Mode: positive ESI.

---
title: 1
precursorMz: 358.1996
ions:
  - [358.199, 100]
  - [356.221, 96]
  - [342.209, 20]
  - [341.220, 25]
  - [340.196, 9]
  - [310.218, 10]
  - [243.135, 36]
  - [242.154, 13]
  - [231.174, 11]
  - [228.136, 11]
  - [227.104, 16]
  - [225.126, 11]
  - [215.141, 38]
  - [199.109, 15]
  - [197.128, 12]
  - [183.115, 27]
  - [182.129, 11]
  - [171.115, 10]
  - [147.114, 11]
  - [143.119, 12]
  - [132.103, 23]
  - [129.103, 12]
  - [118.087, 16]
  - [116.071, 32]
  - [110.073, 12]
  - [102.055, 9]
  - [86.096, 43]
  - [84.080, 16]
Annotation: Ion C16H28N3O6+, likely [M+H]+ of C16H27N3O6; structure open. Retention 2.2 min.

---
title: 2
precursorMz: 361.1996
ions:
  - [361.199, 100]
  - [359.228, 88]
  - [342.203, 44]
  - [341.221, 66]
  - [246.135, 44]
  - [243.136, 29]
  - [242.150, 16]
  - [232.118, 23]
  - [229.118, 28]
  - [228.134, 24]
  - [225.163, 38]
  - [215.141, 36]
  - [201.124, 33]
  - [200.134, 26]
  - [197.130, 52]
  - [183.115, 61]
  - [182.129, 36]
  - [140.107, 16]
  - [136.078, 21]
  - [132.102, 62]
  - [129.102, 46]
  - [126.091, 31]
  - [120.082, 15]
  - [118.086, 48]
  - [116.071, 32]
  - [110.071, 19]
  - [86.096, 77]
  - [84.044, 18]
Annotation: Precursor loses C6H10O4 to 215.141. Tentative composition C16H29N2O7+. This scan alone may not settle the call. Retention 2.2 min.

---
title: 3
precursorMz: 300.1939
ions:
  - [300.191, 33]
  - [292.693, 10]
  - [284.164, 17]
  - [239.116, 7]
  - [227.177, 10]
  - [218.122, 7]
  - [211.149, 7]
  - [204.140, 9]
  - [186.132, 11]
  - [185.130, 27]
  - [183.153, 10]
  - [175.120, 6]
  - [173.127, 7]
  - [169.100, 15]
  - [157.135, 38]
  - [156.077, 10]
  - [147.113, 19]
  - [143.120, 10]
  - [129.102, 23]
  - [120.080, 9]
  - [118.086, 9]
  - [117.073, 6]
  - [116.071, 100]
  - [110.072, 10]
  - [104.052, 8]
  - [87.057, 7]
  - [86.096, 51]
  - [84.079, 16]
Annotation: Peaks explained: 116.071 C5H10NO2+, 86.096 C5H12N+. Ion C14H26N3O4+, likely [M+H]+ of C14H25N3O4; structure open. Likely class: Carboxylic acids and derivatives. Retention 2.1 min.
Candidates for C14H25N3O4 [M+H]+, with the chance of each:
Leu-Ala-Pro, CC(C)CC(N)C(=O)NC(C)C(=O)N1CCCC1C(=O)O (0.20)
Ala-Ile-Pro, CCC(C)C(NC(=O)C(C)N)C(=O)N1CCCC1C(=O)O (0.12)
Ala-Leu-Pro, CC(C)CC(NC(=O)C(C)N)C(=O)N1CCCC1C(=O)O (0.12)
Ile-Ala-Pro, CCC(C)C(N)C(=O)NC(C)C(=O)N1CCCC1C(=O)O (0.10)
something else (0.46)

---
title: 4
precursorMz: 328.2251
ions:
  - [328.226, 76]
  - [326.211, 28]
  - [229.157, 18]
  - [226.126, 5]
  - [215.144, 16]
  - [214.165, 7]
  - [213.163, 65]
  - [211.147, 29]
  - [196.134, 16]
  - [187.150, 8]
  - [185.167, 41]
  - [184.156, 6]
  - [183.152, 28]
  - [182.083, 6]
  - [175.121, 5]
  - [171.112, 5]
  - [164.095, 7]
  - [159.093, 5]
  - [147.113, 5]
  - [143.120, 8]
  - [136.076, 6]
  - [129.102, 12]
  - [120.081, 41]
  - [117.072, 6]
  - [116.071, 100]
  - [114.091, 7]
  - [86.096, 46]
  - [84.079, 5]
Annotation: Peaks explained: 213.163 C11H21N2O2+, 116.071 C5H10NO2+. Tentatively Ile-Val-Pro, CCC(C)C(N)C(=O)NC(C(=O)N1CCCC1C(=O)O)C(C)C or a related isomer (C16H29N3O4, [M+H]+). Retention 2.2 min.
Candidates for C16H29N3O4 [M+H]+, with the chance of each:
Leu-Val-Pro, CC(C)CC(N)C(=O)NC(C(=O)N1CCCC1C(=O)O)C(C)C (0.06)
Ile-Val-Pro, CCC(C)C(N)C(=O)NC(C(=O)N1CCCC1C(=O)O)C(C)C (0.06)
something else (0.88)

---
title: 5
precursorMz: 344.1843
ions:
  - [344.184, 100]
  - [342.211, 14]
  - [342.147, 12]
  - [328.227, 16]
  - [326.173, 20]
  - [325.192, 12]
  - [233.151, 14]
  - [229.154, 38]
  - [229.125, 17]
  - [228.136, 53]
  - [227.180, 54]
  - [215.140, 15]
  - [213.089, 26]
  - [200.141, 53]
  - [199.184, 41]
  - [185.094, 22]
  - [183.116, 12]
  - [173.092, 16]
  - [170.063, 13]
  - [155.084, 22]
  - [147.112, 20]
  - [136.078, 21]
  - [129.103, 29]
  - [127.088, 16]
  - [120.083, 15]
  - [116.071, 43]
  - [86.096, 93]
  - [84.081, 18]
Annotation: Precursor loses H2O to 326.173, C5H7NO3 to 215.140. Tentative composition C15H26N3O6+. This scan alone may not settle the call. Retention 2.1 min.
Candidates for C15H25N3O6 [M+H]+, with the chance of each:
Asp-Pro-Ile, CCC(C)C(NC(=O)C1CCCN1C(=O)C(N)CC(=O)O)C(=O)O (0.13)
Asp-Pro-Leu, CC(C)CC(NC(=O)C1CCCN1C(=O)C(N)CC(=O)O)C(=O)O (0.03)
something else (0.84)

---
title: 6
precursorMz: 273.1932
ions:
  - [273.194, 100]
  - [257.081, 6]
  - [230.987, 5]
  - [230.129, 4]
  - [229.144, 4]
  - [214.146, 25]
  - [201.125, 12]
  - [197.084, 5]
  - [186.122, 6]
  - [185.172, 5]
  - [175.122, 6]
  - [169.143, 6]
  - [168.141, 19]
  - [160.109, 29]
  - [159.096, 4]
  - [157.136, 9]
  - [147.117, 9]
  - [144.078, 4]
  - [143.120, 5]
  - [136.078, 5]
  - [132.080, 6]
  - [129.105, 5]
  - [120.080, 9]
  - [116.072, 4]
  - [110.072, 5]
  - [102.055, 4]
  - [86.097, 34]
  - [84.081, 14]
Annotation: Ion C12H25N4O3+, likely [M+H]+ of C12H24N4O3; structure open. This scan alone may not settle the call. Retention 2.2 min.
Candidates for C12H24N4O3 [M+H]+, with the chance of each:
CCC(C)C(NC(=O)CCCCNC(=N)N)C(=O)O (in silico) (0.11)
CC(C)CC(NC(=O)CCCCNC(=N)N)C(=O)O (in silico) (0.07)
something else (0.82)

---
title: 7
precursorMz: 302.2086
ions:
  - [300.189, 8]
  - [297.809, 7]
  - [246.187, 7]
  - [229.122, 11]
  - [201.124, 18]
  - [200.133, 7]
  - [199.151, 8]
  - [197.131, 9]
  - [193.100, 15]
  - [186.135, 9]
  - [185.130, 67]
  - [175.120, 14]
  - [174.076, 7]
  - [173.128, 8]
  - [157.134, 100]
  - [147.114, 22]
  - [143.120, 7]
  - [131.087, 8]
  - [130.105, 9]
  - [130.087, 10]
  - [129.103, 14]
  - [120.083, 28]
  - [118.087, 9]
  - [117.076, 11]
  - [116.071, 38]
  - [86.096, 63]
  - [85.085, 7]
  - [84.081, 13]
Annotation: Fragments: 185.130 C9H17N2O2+, 157.134 C8H17N2O+. Ion C14H28N3O4+, likely [M+H]+ of C14H27N3O4; structure open. Retention 2.2 min.
Candidates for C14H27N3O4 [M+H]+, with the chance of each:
Ala-Ile-Val, CCC(C)C(NC(=O)C(C)N)C(=O)NC(C(=O)O)C(C)C (0.06)
Ala-Leu-Val, CC(C)CC(NC(=O)C(C)N)C(=O)NC(C(=O)O)C(C)C (0.04)
something else (0.90)

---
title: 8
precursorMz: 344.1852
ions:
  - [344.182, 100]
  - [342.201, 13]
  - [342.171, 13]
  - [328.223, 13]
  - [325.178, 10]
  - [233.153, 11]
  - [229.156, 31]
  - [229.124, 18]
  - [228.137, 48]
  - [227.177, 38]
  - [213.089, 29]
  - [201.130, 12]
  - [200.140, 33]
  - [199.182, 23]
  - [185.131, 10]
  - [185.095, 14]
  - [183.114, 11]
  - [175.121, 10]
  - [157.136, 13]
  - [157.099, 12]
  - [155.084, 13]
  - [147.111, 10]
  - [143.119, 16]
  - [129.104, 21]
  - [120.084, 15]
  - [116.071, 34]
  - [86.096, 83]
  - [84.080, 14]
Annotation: By mass alone: 157.136 C8H17N2O+, 116.071 C5H10NO2+, 86.096 C5H12N+, 84.080 C5H10N+. Tentative formulas, best first: C15H26N3O6+ (88% of fragment height). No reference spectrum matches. Retention 2.1 min.

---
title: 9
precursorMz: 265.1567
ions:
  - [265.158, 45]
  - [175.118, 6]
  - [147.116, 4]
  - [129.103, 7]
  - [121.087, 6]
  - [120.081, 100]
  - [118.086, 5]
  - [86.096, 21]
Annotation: Fragment formulas: 120.081 C8H10N+, 86.096 C5H12N+. Likely Phenylalanylvaline, CC(C)C(NC(=O)C(N)Cc1ccccc1)C(=O)O or a close isomer (C14H20N2O3, [M+H]+). Likely class: Carboxylic acids and derivatives. Retention 2.1 min.
Candidates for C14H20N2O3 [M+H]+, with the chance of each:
Phenylalanylvaline, CC(C)C(NC(=O)C(N)Cc1ccccc1)C(=O)O (0.88)
something else (0.12)

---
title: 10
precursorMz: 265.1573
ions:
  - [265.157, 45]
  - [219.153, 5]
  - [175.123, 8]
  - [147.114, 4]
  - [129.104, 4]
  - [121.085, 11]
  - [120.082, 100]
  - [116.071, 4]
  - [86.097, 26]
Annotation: Peaks explained: 175.123 C11H15N2+, 120.082 C8H10N+, 86.097 C5H12N+. Likely Phenylalanylvaline, CC(C)C(NC(=O)C(N)Cc1ccccc1)C(=O)O or a close isomer (C14H20N2O3, [M+H]+). Retention 2.1 min.
Candidates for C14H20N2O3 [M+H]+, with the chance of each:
Phenylalanylvaline, CC(C)C(NC(=O)C(N)Cc1ccccc1)C(=O)O (0.88)
something else (0.12)

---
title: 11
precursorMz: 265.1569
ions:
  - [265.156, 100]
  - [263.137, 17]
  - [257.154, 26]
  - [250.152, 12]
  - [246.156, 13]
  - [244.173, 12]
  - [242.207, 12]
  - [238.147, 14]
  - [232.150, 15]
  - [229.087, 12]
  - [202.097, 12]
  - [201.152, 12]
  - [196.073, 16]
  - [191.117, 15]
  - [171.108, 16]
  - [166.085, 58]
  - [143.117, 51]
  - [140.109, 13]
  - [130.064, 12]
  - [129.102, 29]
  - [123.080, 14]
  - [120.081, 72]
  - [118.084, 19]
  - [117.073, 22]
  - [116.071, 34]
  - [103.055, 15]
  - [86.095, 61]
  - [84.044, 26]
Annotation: Precursor loses HCN to 238.147. The ion is C14H21N2O3+. This scan alone may not settle the call. Retention 2.2 min.

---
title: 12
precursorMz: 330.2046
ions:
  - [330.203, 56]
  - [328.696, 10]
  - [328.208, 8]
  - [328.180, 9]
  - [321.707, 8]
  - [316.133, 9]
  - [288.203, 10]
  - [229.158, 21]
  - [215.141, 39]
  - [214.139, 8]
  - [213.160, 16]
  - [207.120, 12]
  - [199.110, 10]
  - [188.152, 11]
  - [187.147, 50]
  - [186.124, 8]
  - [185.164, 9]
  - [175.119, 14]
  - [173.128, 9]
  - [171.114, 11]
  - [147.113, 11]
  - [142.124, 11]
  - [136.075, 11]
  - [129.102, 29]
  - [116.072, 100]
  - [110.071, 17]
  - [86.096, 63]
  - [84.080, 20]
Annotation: Ion C15H28N3O5+, likely [M+H]+ of C15H27N3O5; structure open. Likely class: Carboxylic acids and derivatives. This scan alone may not settle the call. Retention 2.1 min.
Candidates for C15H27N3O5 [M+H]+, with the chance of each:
Thr-Leu-Pro, CC(C)CC(NC(=O)C(N)C(C)O)C(=O)N1CCCC1C(=O)O (0.06)
Thr-Ile-Pro, CCC(C)C(NC(=O)C(N)C(C)O)C(=O)N1CCCC1C(=O)O (0.05)
something else (0.89)

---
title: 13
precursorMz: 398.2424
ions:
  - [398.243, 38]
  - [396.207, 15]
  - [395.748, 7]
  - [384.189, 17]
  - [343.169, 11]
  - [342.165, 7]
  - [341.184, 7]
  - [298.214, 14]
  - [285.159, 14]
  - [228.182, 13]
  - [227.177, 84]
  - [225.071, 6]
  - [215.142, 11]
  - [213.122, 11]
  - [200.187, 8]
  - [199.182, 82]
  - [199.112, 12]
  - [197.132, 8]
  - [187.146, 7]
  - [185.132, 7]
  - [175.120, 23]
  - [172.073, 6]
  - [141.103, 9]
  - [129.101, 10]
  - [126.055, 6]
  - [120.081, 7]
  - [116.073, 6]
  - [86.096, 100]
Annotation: By mass alone: 116.073 C5H10NO2+, 86.096 C5H12N+. No confident formula. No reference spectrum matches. Retention 2.2 min.

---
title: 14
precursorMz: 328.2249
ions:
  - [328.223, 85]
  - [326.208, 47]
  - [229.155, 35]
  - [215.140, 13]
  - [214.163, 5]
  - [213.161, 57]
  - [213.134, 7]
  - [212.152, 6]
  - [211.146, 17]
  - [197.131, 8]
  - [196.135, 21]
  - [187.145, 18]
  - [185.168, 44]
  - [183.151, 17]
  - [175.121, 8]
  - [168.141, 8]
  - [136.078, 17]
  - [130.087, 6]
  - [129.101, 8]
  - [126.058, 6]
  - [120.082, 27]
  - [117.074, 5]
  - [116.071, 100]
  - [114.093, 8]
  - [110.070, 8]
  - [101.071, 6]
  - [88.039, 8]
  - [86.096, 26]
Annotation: Main product ions: 213.161 C11H21N2O2+, 185.168 C10H21N2O+, 116.071 C5H10NO2+. Tentatively Ile-Val-Pro, CCC(C)C(N)C(=O)NC(C(=O)N1CCCC1C(=O)O)C(C)C or a related isomer (C16H29N3O4, [M+H]+). Retention 2.2 min.
Candidates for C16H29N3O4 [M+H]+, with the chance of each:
Leu-Val-Pro, CC(C)CC(N)C(=O)NC(C(=O)N1CCCC1C(=O)O)C(C)C (0.06)
Ile-Val-Pro, CCC(C)C(N)C(=O)NC(C(=O)N1CCCC1C(=O)O)C(C)C (0.06)
something else (0.88)

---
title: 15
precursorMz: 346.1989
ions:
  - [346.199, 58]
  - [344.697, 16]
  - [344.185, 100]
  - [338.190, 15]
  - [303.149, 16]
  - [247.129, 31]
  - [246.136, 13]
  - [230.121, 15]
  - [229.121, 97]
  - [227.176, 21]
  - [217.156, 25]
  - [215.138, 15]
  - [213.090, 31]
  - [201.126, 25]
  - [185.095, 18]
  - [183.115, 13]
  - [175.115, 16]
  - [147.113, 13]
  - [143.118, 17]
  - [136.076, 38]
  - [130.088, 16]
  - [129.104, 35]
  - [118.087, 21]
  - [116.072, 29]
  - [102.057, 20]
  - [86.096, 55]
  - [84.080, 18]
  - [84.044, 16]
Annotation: Precursor loses C5H7NO3 to 217.156, C8H13NO5 to 143.118. Tentative composition C15H28N3O6+. This scan alone may not settle the call. Retention 2.0 min.
Candidates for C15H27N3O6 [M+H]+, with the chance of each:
Val-Asp-Ile, CCC(C)C(NC(=O)C(CC(=O)O)NC(=O)C(N)C(C)C)C(=O)O (0.09)
Val-Asp-Leu, CC(C)CC(NC(=O)C(CC(=O)O)NC(=O)C(N)C(C)C)C(=O)O (0.04)
Asp-Val-Ile, CCC(C)C(NC(=O)C(NC(=O)C(N)CC(=O)O)C(C)C)C(=O)O (0.03)
something else (0.84)

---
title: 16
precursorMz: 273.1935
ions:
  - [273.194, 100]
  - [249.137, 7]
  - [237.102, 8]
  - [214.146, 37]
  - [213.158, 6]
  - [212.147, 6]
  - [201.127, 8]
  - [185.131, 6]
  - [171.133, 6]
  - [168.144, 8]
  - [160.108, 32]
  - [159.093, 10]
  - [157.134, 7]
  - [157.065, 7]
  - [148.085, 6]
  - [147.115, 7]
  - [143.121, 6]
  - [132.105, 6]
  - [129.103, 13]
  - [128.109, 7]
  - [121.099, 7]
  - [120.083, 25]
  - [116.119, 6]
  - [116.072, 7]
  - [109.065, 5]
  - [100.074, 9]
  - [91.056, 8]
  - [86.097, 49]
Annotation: Ion C12H25N4O3+, likely [M+H]+ of C12H24N4O3; structure open. Likely class: Carboxylic acids and derivatives. This scan alone may not settle the call. Retention 2.2 min.
Candidates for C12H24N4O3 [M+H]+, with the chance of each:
CCC(C)C(NC(=O)CCCCNC(=N)N)C(=O)O (in silico) (0.11)
CC(C)CC(NC(=O)CCCCNC(=N)N)C(=O)O (in silico) (0.07)
something else (0.82)

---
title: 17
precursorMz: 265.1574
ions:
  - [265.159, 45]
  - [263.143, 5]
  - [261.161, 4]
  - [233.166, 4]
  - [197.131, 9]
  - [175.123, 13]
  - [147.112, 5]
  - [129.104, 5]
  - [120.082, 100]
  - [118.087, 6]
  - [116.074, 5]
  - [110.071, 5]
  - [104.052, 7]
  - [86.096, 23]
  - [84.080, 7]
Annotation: Assigned ions: 197.131 C10H17N2O2+, 175.123 C11H15N2+, 120.082 C8H10N+, 86.096 C5H12N+. Likely Phenylalanylvaline, CC(C)C(NC(=O)C(N)Cc1ccccc1)C(=O)O or a close isomer (C14H20N2O3, [M+H]+). Likely class: Carboxylic acids and derivatives. Retention 2.1 min.
Candidates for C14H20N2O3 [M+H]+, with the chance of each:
Phenylalanylvaline, CC(C)C(NC(=O)C(N)Cc1ccccc1)C(=O)O (0.84)
something else (0.16)

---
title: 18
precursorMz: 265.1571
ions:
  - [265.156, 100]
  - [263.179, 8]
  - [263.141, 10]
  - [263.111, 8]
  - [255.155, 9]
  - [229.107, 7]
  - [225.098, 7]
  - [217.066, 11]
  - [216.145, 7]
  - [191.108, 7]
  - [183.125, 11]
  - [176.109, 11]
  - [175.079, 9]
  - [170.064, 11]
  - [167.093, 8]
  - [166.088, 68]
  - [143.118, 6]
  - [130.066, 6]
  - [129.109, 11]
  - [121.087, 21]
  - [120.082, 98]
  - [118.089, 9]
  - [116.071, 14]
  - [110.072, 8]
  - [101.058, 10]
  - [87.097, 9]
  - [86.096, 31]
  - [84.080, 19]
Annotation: Main product ions: 166.088 C9H12NO2+, 120.082 C8H10N+, 86.096 C5H12N+, 84.080 C5H10N+. Tentative composition C14H21N2O3+. Likely class: Carboxylic acids and derivatives. Retention 2.2 min.
Candidates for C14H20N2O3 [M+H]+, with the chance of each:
2-(5-aminopentanoylamino)-3-phenylpropanoic acid, NCCCCC(=O)NC(Cc1ccccc1)C(=O)O (0.31)
something else (0.69)

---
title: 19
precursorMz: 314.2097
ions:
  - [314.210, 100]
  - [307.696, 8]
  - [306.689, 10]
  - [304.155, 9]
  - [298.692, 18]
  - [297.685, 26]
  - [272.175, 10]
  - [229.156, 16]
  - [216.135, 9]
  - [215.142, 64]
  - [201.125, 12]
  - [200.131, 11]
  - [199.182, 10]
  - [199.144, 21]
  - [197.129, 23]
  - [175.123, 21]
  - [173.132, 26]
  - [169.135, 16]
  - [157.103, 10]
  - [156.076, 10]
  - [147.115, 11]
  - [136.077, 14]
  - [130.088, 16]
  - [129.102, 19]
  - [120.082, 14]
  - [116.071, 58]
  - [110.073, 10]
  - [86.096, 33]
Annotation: Tentative composition C15H28N3O4+. This scan alone may not settle the call. Retention 2.0 min.

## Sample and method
Species: Mus musculus
MS platform: maXis
Preparation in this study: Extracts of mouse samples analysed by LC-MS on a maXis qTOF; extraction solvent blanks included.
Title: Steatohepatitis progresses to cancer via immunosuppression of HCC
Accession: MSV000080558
